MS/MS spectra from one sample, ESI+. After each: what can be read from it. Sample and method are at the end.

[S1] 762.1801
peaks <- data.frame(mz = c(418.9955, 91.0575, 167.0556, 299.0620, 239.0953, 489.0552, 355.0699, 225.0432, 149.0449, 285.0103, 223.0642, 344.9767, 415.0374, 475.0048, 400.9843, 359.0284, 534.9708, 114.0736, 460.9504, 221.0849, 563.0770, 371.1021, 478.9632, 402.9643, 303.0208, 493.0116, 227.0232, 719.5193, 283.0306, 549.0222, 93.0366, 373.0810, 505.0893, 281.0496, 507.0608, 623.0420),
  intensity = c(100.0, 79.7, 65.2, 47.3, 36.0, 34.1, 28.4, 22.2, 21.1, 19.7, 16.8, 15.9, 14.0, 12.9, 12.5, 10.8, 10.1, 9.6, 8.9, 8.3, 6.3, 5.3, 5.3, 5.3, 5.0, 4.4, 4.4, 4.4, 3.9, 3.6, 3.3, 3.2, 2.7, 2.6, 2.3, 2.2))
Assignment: Likely siloxane background ion. (p = 0.95). RT 733 s.

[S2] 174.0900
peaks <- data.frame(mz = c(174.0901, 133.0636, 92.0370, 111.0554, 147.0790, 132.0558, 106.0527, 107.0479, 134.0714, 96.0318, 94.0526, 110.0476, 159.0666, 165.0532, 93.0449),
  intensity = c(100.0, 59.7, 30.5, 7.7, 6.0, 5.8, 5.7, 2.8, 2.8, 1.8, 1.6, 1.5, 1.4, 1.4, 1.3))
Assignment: Neutral losses: HCN to 147.0790. Fragments with one fitting formula: 132.0558 C7H6N3+. No confident formula. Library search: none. RT 739 s.

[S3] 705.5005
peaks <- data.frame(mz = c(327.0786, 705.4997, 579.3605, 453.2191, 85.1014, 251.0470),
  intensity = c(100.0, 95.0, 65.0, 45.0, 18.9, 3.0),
  annotation = c("C18H16O4P+", "C45H70O4P+ (precursor)", "C36H52O4P+", "C27H34O4P+", "C6H13+", NA))
Assignment: Ion formula probably C45H70O4P+. Likely class: Organic phosphoric acids and derivatives. (p = 0.67). RT 737 s.
Possible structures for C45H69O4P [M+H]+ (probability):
- tris(2-nonylphenyl) phosphate, CCCCCCCCCc1ccccc1OP(=O)(Oc1ccccc1CCCCCCCCC)Oc1ccccc1CCCCCCCCC (9%)
- tris[2-(7-methyloctyl)phenyl] phosphate, CC(C)CCCCCCc1ccccc1OP(=O)(Oc1ccccc1CCCCCCC(C)C)Oc1ccccc1CCCCCCC(C)C (7%)
- tris(4-nonylphenyl) phosphate, CCCCCCCCCc1ccc(OP(=O)(Oc2ccc(CCCCCCCCC)cc2)Oc2ccc(CCCCCCCCC)cc2)cc1 (7%)
- CCCCCCC(C)(C)c1ccc(OP(=O)(Oc2ccc(C(C)(C)CCCCCC)cc2)Oc2ccc(C(C)(C)CCCCCC)cc2)cc1 (in silico) (4%)
- other (73%)

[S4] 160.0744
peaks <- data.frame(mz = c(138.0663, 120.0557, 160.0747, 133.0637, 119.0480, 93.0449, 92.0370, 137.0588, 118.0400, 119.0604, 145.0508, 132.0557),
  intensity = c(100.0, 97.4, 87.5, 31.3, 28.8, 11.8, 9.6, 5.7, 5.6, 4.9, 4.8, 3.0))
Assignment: Neutral losses: HCN to 133.0637. Fragments with one fitting formula: 120.0557 C6H6N3+, 118.0400 C6H4N3+, 93.0449 C5H5N2+. No confident formula. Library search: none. RT 738 s.

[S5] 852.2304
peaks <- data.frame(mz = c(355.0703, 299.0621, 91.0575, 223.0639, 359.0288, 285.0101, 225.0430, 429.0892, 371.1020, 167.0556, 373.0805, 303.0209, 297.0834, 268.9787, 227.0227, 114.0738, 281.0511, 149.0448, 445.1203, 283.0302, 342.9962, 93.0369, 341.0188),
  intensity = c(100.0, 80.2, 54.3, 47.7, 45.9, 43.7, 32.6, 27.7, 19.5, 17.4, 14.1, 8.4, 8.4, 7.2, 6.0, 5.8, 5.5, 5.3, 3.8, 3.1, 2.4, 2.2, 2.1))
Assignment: Likely siloxane background ion. (p = 0.95). RT 728 s.

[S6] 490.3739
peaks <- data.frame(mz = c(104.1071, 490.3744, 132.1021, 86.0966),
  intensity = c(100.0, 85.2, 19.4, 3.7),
  annotation = c("C5H14NO+", "C26H52NO7+ (precursor)", "C6H14NO2+", NA))
Assignment: Likely LDGCC 16:0, CCCCCCCCCCCCCCCC(=O)OCC(O)COC(OCC[N+](C)(C)C)C(=O)[O-] or a close isomer (C26H51NO7, [M+H]+). (p = 0.84). RT 734 s.
Possible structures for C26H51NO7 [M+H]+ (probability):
- LDGCC 16:0, CCCCCCCCCCCCCCCC(=O)OCC(O)COC(OCC[N+](C)(C)C)C(=O)[O-] (84%)
- other (16%)

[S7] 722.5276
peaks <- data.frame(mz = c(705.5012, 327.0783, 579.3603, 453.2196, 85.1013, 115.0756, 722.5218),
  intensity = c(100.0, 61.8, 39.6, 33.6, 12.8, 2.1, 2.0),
  annotation = c("C45H70O4P+ (NH3 lost)", "C18H16O4P+", "C36H52O4P+", "C27H34O4P+", "C6H13+", NA, "C45H73NO4P+ (precursor)"))
Assignment: Ion formula probably C45H73NO4P+. (p = 0.51). RT 741 s.
Possible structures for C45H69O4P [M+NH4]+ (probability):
- tris(4-nonylphenyl) phosphate, CCCCCCCCCc1ccc(OP(=O)(Oc2ccc(CCCCCCCCC)cc2)Oc2ccc(CCCCCCCCC)cc2)cc1 (20%)
- tris(2-nonylphenyl) phosphate, CCCCCCCCCc1ccccc1OP(=O)(Oc1ccccc1CCCCCCCCC)Oc1ccccc1CCCCCCCCC (5%)
- (3-nonylphenyl) bis(4-nonylphenyl) phosphate, CCCCCCCCCc1ccc(OP(=O)(Oc2ccc(CCCCCCCCC)cc2)Oc2cccc(CCCCCCCCC)c2)cc1 (3%)
- CC(C)CCCCCCc1ccc(OP(=O)(Oc2ccc(CCCCCCC(C)C)cc2)Oc2ccc(CCCCCCC(C)C)cc2)cc1 (in silico) (3%)
- other (69%)

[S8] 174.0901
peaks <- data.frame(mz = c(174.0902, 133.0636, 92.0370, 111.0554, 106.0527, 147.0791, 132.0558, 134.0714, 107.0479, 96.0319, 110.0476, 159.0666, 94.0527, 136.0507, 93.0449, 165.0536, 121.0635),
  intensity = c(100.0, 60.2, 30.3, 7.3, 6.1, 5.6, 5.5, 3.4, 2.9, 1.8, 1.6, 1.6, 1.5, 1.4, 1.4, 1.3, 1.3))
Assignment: Fragments with one fitting formula: 134.0714 C7H8N3+, 132.0558 C7H6N3+. No confident formula. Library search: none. RT 733 s.

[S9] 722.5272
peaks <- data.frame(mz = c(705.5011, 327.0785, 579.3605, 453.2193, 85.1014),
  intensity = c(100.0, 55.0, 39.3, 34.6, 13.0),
  annotation = c("C45H70O4P+ (NH3 lost)", "C18H16O4P+", "C36H52O4P+", "C27H34O4P+", "C6H13+"))
Assignment: Ion formula probably C45H73NO4P+. (p = 0.51). RT 729 s.
Possible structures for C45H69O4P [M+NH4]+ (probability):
- tris(4-nonylphenyl) phosphate, CCCCCCCCCc1ccc(OP(=O)(Oc2ccc(CCCCCCCCC)cc2)Oc2ccc(CCCCCCCCC)cc2)cc1 (20%)
- tris(2-nonylphenyl) phosphate, CCCCCCCCCc1ccccc1OP(=O)(Oc1ccccc1CCCCCCCCC)Oc1ccccc1CCCCCCCCC (5%)
- (3-nonylphenyl) bis(4-nonylphenyl) phosphate, CCCCCCCCCc1ccc(OP(=O)(Oc2ccc(CCCCCCCCC)cc2)Oc2cccc(CCCCCCCCC)c2)cc1 (3%)
- CC(C)CCCCCCc1ccc(OP(=O)(Oc2ccc(CCCCCCC(C)C)cc2)Oc2ccc(CCCCCCC(C)C)cc2)cc1 (in silico) (3%)
- other (69%)

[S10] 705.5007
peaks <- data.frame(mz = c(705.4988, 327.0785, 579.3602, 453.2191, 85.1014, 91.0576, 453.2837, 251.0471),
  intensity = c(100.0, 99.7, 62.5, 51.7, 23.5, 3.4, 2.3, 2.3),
  annotation = c("C45H70O4P+ (precursor)", "C18H16O4P+", "C36H52O4P+", "C27H34O4P+", "C6H13+", NA, NA, NA))
Assignment: Ion formula probably C45H70O4P+. (p = 0.67). RT 731 s.
Possible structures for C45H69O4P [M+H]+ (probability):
- tris(2-nonylphenyl) phosphate, CCCCCCCCCc1ccccc1OP(=O)(Oc1ccccc1CCCCCCCCC)Oc1ccccc1CCCCCCCCC (9%)
- tris[2-(7-methyloctyl)phenyl] phosphate, CC(C)CCCCCCc1ccccc1OP(=O)(Oc1ccccc1CCCCCCC(C)C)Oc1ccccc1CCCCCCC(C)C (7%)
- tris(4-nonylphenyl) phosphate, CCCCCCCCCc1ccc(OP(=O)(Oc2ccc(CCCCCCCCC)cc2)Oc2ccc(CCCCCCCCC)cc2)cc1 (7%)
- CCCCCCC(C)(C)c1ccc(OP(=O)(Oc2ccc(C(C)(C)CCCCCC)cc2)Oc2ccc(C(C)(C)CCCCCC)cc2)cc1 (in silico) (4%)
- other (73%)

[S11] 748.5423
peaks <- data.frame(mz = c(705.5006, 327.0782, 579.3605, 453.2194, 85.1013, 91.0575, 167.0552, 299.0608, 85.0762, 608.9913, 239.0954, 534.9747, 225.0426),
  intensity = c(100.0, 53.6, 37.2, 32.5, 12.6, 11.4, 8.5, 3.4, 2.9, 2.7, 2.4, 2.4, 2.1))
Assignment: Ion formula probably C36H78NO14+. This spectrum alone may not be enough to confirm it. RT 730 s.

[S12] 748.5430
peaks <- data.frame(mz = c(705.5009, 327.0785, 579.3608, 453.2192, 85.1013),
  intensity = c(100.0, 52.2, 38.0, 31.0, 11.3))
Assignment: Fragments with one fitting formula: 85.1013 C6H13+. Ranked ion formulas (unconfirmed): C47H75NO4P+ (84% of fragment height). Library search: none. RT 736 s.

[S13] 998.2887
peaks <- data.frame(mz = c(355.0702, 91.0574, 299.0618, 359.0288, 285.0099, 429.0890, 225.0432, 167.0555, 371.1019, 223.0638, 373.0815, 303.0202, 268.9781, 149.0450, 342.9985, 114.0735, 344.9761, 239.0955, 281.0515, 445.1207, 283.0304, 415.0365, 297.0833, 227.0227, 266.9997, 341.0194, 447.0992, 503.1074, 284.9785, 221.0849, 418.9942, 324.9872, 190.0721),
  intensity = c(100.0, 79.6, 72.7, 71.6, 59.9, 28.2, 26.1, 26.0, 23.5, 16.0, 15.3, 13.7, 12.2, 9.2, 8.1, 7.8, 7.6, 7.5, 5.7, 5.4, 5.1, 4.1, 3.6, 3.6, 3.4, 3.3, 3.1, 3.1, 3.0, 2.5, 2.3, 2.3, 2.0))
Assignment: Likely siloxane background ion. (p = 0.95). RT 743 s.

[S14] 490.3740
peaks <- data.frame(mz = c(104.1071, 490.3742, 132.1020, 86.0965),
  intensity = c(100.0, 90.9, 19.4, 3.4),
  annotation = c("C5H14NO+", "C26H52NO7+ (precursor)", "C6H14NO2+", NA))
Assignment: Likely LDGCC 16:0, CCCCCCCCCCCCCCCC(=O)OCC(O)COC(OCC[N+](C)(C)C)C(=O)[O-] or a close isomer (C26H51NO7, [M+H]+). (p = 0.84). RT 740 s.
Possible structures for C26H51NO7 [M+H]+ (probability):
- LDGCC 16:0, CCCCCCCCCCCCCCCC(=O)OCC(O)COC(OCC[N+](C)(C)C)C(=O)[O-] (84%)
- other (16%)

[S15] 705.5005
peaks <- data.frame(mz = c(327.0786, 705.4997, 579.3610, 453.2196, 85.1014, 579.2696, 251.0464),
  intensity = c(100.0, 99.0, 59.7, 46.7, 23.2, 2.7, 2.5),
  annotation = c("C18H16O4P+", "C45H70O4P+ (precursor)", "C36H52O4P+", "C27H34O4P+", "C6H13+", NA, NA))
Assignment: Ion formula probably C45H70O4P+. Likely class: Organic phosphoric acids and derivatives. (p = 0.67). RT 743 s.
Possible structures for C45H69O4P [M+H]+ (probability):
- tris(2-nonylphenyl) phosphate, CCCCCCCCCc1ccccc1OP(=O)(Oc1ccccc1CCCCCCCCC)Oc1ccccc1CCCCCCCCC (9%)
- tris[2-(7-methyloctyl)phenyl] phosphate, CC(C)CCCCCCc1ccccc1OP(=O)(Oc1ccccc1CCCCCCC(C)C)Oc1ccccc1CCCCCCC(C)C (7%)
- tris(4-nonylphenyl) phosphate, CCCCCCCCCc1ccc(OP(=O)(Oc2ccc(CCCCCCCCC)cc2)Oc2ccc(CCCCCCCCC)cc2)cc1 (7%)
- CCCCCCC(C)(C)c1ccc(OP(=O)(Oc2ccc(C(C)(C)CCCCCC)cc2)Oc2ccc(C(C)(C)CCCCCC)cc2)cc1 (in silico) (4%)
- other (73%)

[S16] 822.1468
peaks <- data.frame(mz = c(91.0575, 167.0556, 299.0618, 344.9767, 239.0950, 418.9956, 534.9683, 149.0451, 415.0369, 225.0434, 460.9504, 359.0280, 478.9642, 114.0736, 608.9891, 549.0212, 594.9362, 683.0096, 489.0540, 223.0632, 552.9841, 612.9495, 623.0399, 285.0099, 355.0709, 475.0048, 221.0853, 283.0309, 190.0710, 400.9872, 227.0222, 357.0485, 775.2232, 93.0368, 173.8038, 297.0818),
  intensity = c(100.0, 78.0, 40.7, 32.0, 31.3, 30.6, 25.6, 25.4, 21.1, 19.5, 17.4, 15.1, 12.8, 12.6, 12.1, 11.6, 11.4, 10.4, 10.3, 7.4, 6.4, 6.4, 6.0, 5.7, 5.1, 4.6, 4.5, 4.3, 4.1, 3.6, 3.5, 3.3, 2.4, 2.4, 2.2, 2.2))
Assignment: Likely siloxane background ion. A better scan would help confirm this. (p = 0.93). RT 734 s.

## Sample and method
Source given for the study: environmental samples
Mass spectrometer: Q Exactive
Preparation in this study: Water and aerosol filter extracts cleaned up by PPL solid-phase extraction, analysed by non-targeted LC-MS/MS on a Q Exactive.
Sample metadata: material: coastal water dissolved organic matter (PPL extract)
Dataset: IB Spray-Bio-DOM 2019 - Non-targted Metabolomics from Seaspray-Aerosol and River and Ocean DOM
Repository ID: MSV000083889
